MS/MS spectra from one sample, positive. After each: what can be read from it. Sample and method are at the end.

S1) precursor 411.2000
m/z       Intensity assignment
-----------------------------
89.0315   3
96.0621   3
131.9208  3
163.0392  6         C9H7O3+
234.1617  3         C15H22O2+•
245.0673  4
381.1874  17        C18H30NaO7+
411.2002  100       C19H32NaO8+ precursor
ID: Ion C19H32NaO8+, likely [M+Na]+ of C19H32O8; structure open. A better scan would help confirm this. Confidence 0.87. tR 2.5 min.

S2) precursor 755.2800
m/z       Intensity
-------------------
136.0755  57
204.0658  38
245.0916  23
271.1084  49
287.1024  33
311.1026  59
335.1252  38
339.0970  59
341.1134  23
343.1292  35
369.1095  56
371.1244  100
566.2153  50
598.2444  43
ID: Small ions: 136.0755 C8H10NO+. tR 2.9 min.

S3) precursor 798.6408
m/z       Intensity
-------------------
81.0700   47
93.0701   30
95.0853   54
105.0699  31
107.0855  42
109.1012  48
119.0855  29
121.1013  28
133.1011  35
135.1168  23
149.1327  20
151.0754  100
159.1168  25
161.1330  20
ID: Small ions: 161.1330 C12H17+, 159.1168 C12H15+, 149.1327 C11H17+, 135.1168 C10H15+, 133.1011 C10H13+, 121.1013 C9H13+, 119.0855 C9H11+, 109.1012 C8H13+, 107.0855 C8H11+, 105.0699 C8H9+, 95.0853 C7H11+, 93.0701 C7H9+, 81.0700 C6H9+. tR 7.6 min.

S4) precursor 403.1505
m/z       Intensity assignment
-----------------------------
136.0759  100       C8H10NO+
248.0892  29
255.1133  13        C15H15N2O2+
259.1075  32        C14H15N2O3+
280.0843  12        C16H12N2O3+•
283.1085  23        C16H15N2O3+
293.0910  12
311.1021  92        C17H15N2O4+
315.1340  46        C17H19N2O4+
339.0970  46        C18H15N2O5+
343.1294  49        C18H19N2O5+
353.1143  13        C19H17N2O5+
371.1230  37        C19H19N2O6+
403.1499  79        C20H23N2O7+ precursor
ID: Ion C20H23N2O7+, likely [M+H]+ of C20H22N2O7; structure open. Confidence 0.81. tR 3.0 min.

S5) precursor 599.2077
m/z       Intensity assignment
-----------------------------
100.1269  5
101.9035  5
177.0543  23        C10H9O3+
252.7434  5
379.0997  10        C16H20NaO9+
419.7752  6
531.0921  6
599.2073  100       C29H36NaO12+ precursor
ID: Ion formula probably C29H36NaO12+. Another ion of the same compound would help confirm this. Confidence 0.83. tR 3.1 min.

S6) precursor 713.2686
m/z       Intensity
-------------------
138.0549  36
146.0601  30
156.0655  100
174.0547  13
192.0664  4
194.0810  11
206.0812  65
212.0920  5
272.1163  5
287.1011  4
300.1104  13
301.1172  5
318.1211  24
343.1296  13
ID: Small ions: 156.0655 C7H10NO3+, 138.0549 C7H8NO2+. tR 2.5 min.

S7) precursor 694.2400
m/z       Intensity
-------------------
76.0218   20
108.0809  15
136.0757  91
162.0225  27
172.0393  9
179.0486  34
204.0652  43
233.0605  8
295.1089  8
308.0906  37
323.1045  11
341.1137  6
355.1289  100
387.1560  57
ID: Small ions: 136.0757 C8H10NO+, 108.0809 C7H10N+. tR 2.5 min.

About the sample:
Organism or sample type: Cucumis melo (melon)
Acquired on: Q Exactive
Time: 5 days
Treatment: Pseudomonas chlororaphis 1606 alone
Material: leaves
Data set: bacterized leaves
MassIVE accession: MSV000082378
